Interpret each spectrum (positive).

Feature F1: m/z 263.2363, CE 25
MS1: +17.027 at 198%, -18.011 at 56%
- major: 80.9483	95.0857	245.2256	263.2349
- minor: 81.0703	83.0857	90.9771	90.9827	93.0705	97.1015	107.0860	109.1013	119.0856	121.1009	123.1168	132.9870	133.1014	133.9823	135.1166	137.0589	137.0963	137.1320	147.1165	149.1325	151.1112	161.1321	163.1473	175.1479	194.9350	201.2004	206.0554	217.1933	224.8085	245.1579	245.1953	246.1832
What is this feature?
Neutral losses: H2O to 245.2256. Small ions: 161.1321 C12H17+, 149.1325 C11H17+, 147.1165 C11H15+, 137.1320 C10H17+, 137.0963 C9H13O+, 135.1166 C10H15+, 133.1014 C10H13+, 123.1168 C9H15+, 121.1009 C9H13+, 119.0856 C9H11+, 109.1013 C8H13+, 107.0860 C8H11+, 97.1015 C7H13+, 95.0857 C7H11+, 83.0857 C6H11+, 81.0703 C6H9+. No formula scored well. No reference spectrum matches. Observed at 5.1 min.

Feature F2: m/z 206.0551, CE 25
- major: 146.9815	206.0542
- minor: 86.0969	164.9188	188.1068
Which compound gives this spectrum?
Neutral losses: C3H9N to 146.9815. No formula scored well. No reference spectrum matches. The spectrum may be mixed. Observed at 5.2 min.

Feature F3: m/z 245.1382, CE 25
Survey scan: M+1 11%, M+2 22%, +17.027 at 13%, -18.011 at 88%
- major: 97.1016 [C7H13+ loss of C5H8O5]	125.0961 [C8H13O+ loss of C4H8O4]	133.1012 [C10H13+ loss of C2H8O5]	161.1328	185.0803 [C9H13O4+ loss of C3H8O]	189.1117 [C9H17O4+ loss of C3H4O]	203.1275 [C10H19O4+ loss of C2H2O]	245.1363 [C12H21O5+ precursor]
- minor: 81.0704 [C6H9+ loss of C6H12O5]	83.0855 [C6H11+ loss of C6H10O5]	84.9599	93.0704 [C7H9+ loss of C5H12O5]	95.0858 [C7H11+ loss of C5H10O5]	105.0702 [C8H9+ loss of C4H12O5]	107.0861 [C8H11+ loss of C4H10O5]	109.1016 [C8H13+ loss of C4H8O5]	111.0443 [C6H7O2+ loss of C6H14O3]	119.0855 [C9H11+ loss of C3H10O5]	121.1010 [C9H13+ loss of C3H8O5]	125.0601 [C7H9O2+ loss of C5H12O3]	135.1165 [C10H15+ loss of C2H6O5]	137.1323 [C10H17+ loss of C2H4O5]	147.1170 [C11H15+ loss of CH6O5]	149.0599 [C9H9O2+ loss of C3H12O3]	149.1320 [C11H17+ loss of CH4O5]	161.9693	163.1484	164.9226	167.0705 [C9H11O3+ loss of C3H10O2]	171.1018 [C9H15O3+ loss of C3H6O2]	175.1482	186.9106	189.1639	203.0911 [C9H15O5+ loss of C3H6]	227.1259	227.1815
What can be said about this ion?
Tentative composition C12H21O5+. Observed at 5.2 min.

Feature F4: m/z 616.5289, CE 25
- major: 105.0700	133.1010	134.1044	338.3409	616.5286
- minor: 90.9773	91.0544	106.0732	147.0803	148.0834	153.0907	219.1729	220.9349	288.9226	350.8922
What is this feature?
Candidate ion formulas, none certain: C39H70NO4+ 0.85. Assuming C39H70NO4+: fragment formulas: 338.3409 C22H44NO+, 153.0907 C9H13O2+, 147.0803 C10H11O+, 133.1010 C10H13+, 105.0700 C8H9+, 91.0544 C7H7+. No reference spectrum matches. The spectrum may be mixed. Observed at 5.7 min.

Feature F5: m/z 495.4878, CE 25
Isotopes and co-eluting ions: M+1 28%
- major: 318.7932	336.8020	439.2018	477.4769 [C31H61N2O+ loss of H2O]	478.4622 [C31H60NO2+ loss of NH3]
- minor: 81.0700 [C6H9+]	83.0860 [C6H11+]	85.1015 [C6H13+]	90.9769	95.0858 [C7H11+]	109.1014 [C8H13+]	123.1160 [C9H15+]	183.1739 [C12H23O+]	208.1693 [C13H22NO+]	210.1845 [C13H24NO+]	270.3153 [C18H40N+]	301.8408	319.8003	327.0768	359.8188	377.8401	383.1388	395.8508	434.4701	460.4485
Which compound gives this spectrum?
Tentative composition C31H63N2O2+. Observed at 5.8 min.

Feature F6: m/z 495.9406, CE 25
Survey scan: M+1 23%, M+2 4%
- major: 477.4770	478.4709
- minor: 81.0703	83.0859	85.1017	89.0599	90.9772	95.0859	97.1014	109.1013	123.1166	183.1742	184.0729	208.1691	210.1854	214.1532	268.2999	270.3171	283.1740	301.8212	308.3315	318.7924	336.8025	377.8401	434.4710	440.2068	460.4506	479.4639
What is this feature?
Small ions: 109.1013 C8H13+, 95.0859 C7H11+, 85.1017 C6H13+, 83.0859 C6H11+, 81.0703 C6H9+. No formula scored well. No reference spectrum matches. Observed at 5.8 min.

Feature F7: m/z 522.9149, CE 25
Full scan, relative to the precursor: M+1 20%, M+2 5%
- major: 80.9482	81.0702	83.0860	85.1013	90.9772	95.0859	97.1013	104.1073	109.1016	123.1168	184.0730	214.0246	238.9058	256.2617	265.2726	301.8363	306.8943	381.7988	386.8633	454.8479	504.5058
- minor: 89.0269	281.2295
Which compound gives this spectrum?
Small ions: 123.1168 C9H15+, 109.1016 C8H13+, 104.1073 C5H14NO+, 97.1013 C7H13+, 95.0859 C7H11+, 85.1013 C6H13+, 83.0860 C6H11+, 81.0702 C6H9+. Possible markers: 104.1073 (choline). No formula scored well. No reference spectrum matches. Observed at 5.8 min.

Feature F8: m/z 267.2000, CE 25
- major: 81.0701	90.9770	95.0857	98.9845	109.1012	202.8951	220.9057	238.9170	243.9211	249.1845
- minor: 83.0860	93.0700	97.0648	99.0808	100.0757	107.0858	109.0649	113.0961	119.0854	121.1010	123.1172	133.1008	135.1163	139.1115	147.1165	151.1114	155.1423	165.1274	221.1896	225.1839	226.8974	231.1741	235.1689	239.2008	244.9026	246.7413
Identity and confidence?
No formula scored well. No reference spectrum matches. Observed at 5.8 min.

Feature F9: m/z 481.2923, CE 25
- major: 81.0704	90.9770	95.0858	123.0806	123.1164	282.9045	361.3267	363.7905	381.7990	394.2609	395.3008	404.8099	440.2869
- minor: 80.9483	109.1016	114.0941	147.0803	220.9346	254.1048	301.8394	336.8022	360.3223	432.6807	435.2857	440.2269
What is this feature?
Small ions: 123.0806 C8H11O+, 109.1016 C8H13+, 95.0858 C7H11+, 81.0704 C6H9+. No formula scored well. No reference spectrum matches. Observed at 6.2 min.

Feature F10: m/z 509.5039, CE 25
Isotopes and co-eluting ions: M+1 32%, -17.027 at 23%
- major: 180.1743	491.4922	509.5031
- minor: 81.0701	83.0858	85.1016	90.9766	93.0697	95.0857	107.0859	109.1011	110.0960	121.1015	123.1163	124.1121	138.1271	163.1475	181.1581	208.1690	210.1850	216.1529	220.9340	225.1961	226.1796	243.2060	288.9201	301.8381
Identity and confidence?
Small ions: 124.1121 C8H14N+, 110.0960 C7H12N+, 109.1011 C8H13+, 107.0859 C8H11+, 95.0857 C7H11+, 85.1016 C6H13+, 83.0858 C6H11+, 81.0701 C6H9+. No formula scored well. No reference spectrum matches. Observed at 6.5 min.

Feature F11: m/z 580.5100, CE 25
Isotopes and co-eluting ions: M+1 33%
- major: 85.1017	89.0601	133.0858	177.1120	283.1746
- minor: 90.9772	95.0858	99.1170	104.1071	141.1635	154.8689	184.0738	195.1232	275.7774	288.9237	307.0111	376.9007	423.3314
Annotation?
Small ions: 141.1635 C10H21+, 133.0858 C6H13O3+, 104.1071 C5H14NO+, 99.1170 C7H15+, 95.0858 C7H11+, 89.0601 C4H9O2+, 85.1017 C6H13+. Possible markers: 133.0858 (polyethylene glycol unit), 89.0601 (polyethylene glycol unit). No formula scored well. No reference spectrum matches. Observed at 6.7 min.

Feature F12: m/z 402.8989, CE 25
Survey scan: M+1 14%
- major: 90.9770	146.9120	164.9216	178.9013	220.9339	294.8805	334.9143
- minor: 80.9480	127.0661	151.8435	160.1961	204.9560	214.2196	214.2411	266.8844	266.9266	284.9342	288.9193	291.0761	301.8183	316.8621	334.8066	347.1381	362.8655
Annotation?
Reads as inorganic or metal-containing ion. Observed at 6.7 min.

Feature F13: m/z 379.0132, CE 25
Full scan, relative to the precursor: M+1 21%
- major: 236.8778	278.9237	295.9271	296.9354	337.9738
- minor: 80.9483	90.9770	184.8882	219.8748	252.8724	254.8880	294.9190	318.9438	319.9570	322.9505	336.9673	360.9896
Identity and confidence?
Reads as inorganic or metal-containing ion. Observed at 6.8 min.

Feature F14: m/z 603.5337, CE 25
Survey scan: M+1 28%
- major: 90.9771	603.5336 [C39H71O4+ precursor]
- minor: 81.0703 [C6H9+]	83.0860 [C6H11+]	95.0861 [C7H11+]	97.1015 [C7H13+]	109.1013 [C8H13+]	121.1012 [C9H13+]	123.1167 [C9H15+]	135.1169 [C10H15+]	137.1331 [C10H17+]	149.1325 [C11H17+]	168.8596	177.1021	247.2410	265.2522 [C18H33O+]	301.8185	333.1686	415.6887	445.6621	467.8164
What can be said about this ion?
Tentative composition C39H71O4+. Observed at 6.8 min.

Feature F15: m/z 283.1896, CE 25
- major: 81.0704 [C6H9+]	83.0859 [C6H11+]	85.1012 [C6H13+ loss of C10H14O4]	89.0601	95.0857 [C7H11+ loss of C9H16O4]	96.0893	97.0651 [C6H9O+ loss of C10H18O3]	97.1014 [C7H13+ loss of C9H14O4]	99.0807 [C6H11O+ loss of C10H16O3]	107.0855 [C8H11+ loss of C8H16O4]	109.1012 [C8H13+ loss of C8H14O4]	111.0804 [C7H11O+ loss of C9H16O3]	111.1167 [C8H15+ loss of C8H12O4]	113.0958 [C7H13O+ loss of C9H14O3]	121.1011 [C9H13+ loss of C7H14O4]	123.1162 [C9H15+ loss of C7H12O4]	133.0856	133.1013 [C10H13+ loss of C6H14O4]	135.1166 [C10H15+ loss of C6H12O4]	136.1203	149.1316	150.1356	163.1481 [C12H19+ loss of C4H8O4]	169.1220 [C10H17O2+ loss of C6H10O2]	219.1736 [C15H23O+ loss of CH2O2 + H2O]	237.1841 [C15H25O2+ loss of CH2O2]	247.1691 [C16H23O2+ loss of 2 H2O]	248.2447	265.1794 [C16H25O3+ loss of H2O]	265.2156	266.2555	283.1887 [C16H27O4+ precursor]
- minor: 93.0702 [C7H9+ loss of C9H18O4]	127.1117 [C8H15O+ loss of C8H12O3]	139.1113 [C9H15O+ loss of C7H12O3]	247.2418
Best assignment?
Tentative composition C16H27O4+. The spectrum may be mixed. Observed at 6.8 min.

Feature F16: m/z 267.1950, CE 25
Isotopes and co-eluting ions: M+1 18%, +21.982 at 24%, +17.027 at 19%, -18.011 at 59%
- major: 95.0855 [C7H11+ loss of C9H16O3]	220.9055	249.1849 [C16H25O2+ loss of H2O]	267.1950 [C16H27O3+ precursor]
- minor: 81.0701 [C6H9+ loss of C10H18O3]	90.9772	93.0700 [C7H9+ loss of C9H18O3]	97.0650 [C6H9O+ loss of C10H18O2]	98.9841	99.0805 [C6H11O+ loss of C10H16O2]	100.0757	105.0701 [C8H9+ loss of C8H18O3]	107.0856 [C8H11+ loss of C8H16O3]	109.0646 [C7H9O+ loss of C9H18O2]	109.1012 [C8H13+ loss of C8H14O3]	111.0806 [C7H11O+ loss of C9H16O2]	113.0960 [C7H13O+ loss of C9H14O2]	119.0855 [C9H11+ loss of C7H16O3]	121.1012 [C9H13+ loss of C7H14O3]	123.0805 [C8H11O+ loss of C8H16O2]	127.1119 [C8H15O+ loss of C8H12O2]	133.1008 [C10H13+ loss of C6H14O3]	135.1164 [C10H15+ loss of C6H12O3]	137.0592 [C8H9O2+ loss of C8H18O]	147.1160 [C11H15+ loss of C5H12O3]	149.1323 [C11H17+ loss of C5H10O3]	151.1113 [C10H15O+ loss of C6H12O2]	153.1272 [C10H17O+ loss of C6H10O2]	202.8955	203.1781	213.1624	221.1900 [C15H25O+ loss of CH2O2]	231.1729	238.9180	239.1996	243.9216
Which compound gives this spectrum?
Composition C16H27O3+; not identified further. Observed at 6.9 min.

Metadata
Organism or sample type: Homo sapiens
Mass spectrometer: ABI Sciex 6600 TripleTOF
Genotype: circLARP2 knockout
Material: Cultured cells
Strain: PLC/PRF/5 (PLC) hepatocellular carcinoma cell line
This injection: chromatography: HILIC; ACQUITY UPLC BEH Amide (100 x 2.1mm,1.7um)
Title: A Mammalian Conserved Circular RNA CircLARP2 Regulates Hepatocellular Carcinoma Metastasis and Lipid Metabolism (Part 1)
